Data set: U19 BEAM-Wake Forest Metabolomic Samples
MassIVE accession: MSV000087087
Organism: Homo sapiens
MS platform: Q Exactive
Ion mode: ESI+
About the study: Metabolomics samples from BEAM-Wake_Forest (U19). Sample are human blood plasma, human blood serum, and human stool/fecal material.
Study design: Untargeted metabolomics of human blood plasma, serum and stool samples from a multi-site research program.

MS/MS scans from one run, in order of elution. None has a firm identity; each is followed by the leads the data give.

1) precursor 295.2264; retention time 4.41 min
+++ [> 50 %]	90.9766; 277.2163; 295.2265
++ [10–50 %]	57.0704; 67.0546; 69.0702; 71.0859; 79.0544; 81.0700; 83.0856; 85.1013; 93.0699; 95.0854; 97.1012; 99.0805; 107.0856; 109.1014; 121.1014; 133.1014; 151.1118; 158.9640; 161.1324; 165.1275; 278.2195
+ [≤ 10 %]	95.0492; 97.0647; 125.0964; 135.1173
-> Likely formula C18H30O3 ([M+H]+, ion C18H31O3+). Confidence 0.83.
Annotated peaks: 57.0704 C4H9+; 67.0546 C5H7+; 69.0702 C5H9+; 71.0859 C5H11+; 79.0544 C6H7+; 81.0700 C6H9+; 83.0856 C6H11+; 85.1013 C6H13+; 93.0699 C7H9+; 95.0492 C6H7O+; 95.0854 C7H11+; 97.0647 C6H9O+ (C12H22O2 lost); 97.1012 C7H13+ (C11H18O3 lost); 99.0805 C6H11O+ (C12H20O2 lost); 107.0856 C8H11+ (C10H20O3 lost); 109.1014 C8H13+ (C10H18O3 lost); 121.1014 C9H13+ (C9H18O3 lost); 125.0964 C8H13O+ (C10H18O2 lost); 133.1014 C10H13+ (C8H18O3 lost); 135.1173 C10H15+ (C8H16O3 lost); 151.1118 C10H15O+ (C8H16O2 lost); 161.1324 C12H17+ (C6H14O3 lost); 165.1275 C11H17O+ (C7H14O2 lost); 277.2163 C18H29O2+ (H2O lost); 295.2265 precursor

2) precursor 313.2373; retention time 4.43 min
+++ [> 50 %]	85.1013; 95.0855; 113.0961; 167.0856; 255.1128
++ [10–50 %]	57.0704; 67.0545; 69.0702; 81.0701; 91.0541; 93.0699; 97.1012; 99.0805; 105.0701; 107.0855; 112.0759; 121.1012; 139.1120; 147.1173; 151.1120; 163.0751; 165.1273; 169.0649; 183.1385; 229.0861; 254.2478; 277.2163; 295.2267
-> Composition C18H33O4+; not identified further. Confidence 0.94.
Annotated peaks: 57.0704 C4H9+; 67.0545 C5H7+; 69.0702 C5H9+; 81.0701 C6H9+; 85.1013 C6H13+; 91.0541 C7H7+; 93.0699 C7H9+; 95.0855 C7H11+; 97.1012 C7H13+; 99.0805 C6H11O+; 105.0701 C8H9+; 107.0855 C8H11+; 113.0961 C7H13O+; 121.1012 C9H13+ (C9H20O4 lost); 139.1120 C9H15O+ (C9H18O3 lost); 147.1173 C11H15+ (C7H18O4 lost); 151.1120 C10H15O+ (C8H18O3 lost); 163.0751 C10H11O2+ (C8H22O2 lost); 165.1273 C11H17O+ (C7H16O3 lost); 183.1385 C11H19O2+ (C7H14O2 lost); 277.2163 C18H29O2+ (2 H2O lost); 295.2267 C18H31O3+ (H2O lost)

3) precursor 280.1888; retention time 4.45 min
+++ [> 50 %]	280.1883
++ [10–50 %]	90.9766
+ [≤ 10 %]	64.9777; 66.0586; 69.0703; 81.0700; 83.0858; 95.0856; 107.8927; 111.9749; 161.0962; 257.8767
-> Composition C14H27NNaO3+; not identified further. This ion alone may not settle the call.
